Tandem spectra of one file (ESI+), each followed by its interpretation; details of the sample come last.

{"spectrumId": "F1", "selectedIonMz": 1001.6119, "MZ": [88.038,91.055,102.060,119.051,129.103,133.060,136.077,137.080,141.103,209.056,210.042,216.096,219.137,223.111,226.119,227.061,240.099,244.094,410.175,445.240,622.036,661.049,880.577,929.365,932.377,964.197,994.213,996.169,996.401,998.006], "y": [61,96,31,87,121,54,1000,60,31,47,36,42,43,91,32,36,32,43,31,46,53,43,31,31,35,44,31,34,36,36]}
Fragments with one fitting formula: 136.077 C8H10NO+, 91.055 C7H7+. Possible markers: 136.077 (tyrosine immonium). Retention 1.8 min.

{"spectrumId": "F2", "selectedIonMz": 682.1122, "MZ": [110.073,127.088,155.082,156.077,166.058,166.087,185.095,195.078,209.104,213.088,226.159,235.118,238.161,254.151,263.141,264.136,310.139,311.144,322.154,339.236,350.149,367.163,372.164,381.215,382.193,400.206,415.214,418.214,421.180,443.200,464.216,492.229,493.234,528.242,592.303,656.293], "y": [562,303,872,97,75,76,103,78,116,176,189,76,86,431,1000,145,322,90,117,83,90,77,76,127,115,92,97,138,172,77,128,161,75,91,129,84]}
Fragments with one fitting formula: 156.077 C6H10N3O2+, 127.088 C6H11N2O+. Retention 2.2 min.

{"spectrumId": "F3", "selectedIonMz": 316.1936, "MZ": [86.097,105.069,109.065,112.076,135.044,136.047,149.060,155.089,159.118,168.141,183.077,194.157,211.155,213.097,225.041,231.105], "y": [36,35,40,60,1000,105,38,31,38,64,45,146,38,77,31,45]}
Ion formula probably C19H26NO3+. This scan alone may not settle the call. (p = 0.86). Retention 6.4 min.
Assigned peaks: m/z 135.044 C8H7O2+ | m/z 112.076 C6H10NO+

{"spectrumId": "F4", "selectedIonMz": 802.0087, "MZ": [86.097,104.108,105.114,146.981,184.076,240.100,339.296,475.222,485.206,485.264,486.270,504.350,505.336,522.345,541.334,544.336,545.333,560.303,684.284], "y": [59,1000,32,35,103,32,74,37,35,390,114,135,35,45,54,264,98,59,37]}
Fragments with one fitting formula: 104.108 C5H14NO+, 86.097 C5H12N+. Possible markers: 104.108 (choline). Retention 7.5 min.

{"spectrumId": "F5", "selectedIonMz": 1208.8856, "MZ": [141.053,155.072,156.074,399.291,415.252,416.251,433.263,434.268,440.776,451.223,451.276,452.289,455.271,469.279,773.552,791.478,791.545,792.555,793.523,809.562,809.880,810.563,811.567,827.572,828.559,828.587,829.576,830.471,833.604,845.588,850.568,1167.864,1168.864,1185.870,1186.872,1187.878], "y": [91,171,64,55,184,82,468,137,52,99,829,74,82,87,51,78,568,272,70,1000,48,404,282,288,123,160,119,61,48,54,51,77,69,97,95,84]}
Ion formula probably C59H114N15O11+. (p = 0.50). Retention 7.8 min.
Assigned peaks: m/z 1168.864 C56H110N15O11+ loss of C3H4 | m/z 1167.864 C57H111N14O11+ loss of C2H3N | m/z 809.880 C49H109N8+ | m/z 809.562 C34H73N12O10+ | m/z 791.478 C32H63N12O11+ | m/z 155.072 C8H11O3+

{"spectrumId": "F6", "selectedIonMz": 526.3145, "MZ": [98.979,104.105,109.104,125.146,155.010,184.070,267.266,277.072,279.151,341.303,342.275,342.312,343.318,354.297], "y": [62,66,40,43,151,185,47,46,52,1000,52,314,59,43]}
Ion formula probably C24H49NO9P+. This scan alone may not settle the call. Retention 8.1 min.

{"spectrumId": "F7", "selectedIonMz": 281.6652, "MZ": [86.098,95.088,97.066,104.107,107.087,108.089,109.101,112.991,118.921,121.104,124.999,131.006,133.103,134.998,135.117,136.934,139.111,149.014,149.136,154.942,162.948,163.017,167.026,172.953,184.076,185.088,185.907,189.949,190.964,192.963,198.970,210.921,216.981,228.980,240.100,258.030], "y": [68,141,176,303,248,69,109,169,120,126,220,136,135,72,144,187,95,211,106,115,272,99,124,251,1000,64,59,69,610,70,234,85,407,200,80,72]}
No annotation. Retention 8.5 min.

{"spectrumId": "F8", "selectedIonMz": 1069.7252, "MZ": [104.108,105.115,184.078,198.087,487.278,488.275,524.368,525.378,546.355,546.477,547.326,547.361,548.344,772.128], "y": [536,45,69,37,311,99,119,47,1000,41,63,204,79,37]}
The ion is C52H108N2NaO14P2+. Some main peaks are unassigned, so the spectrum may be mixed. Retention 8.6 min.

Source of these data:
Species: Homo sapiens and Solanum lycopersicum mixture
Mass spectrometer: maXis
Material: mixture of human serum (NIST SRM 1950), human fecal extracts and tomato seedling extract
Serum percent: 75
Extract: 70/30 methanol/water, SPE Oasis HLB
Data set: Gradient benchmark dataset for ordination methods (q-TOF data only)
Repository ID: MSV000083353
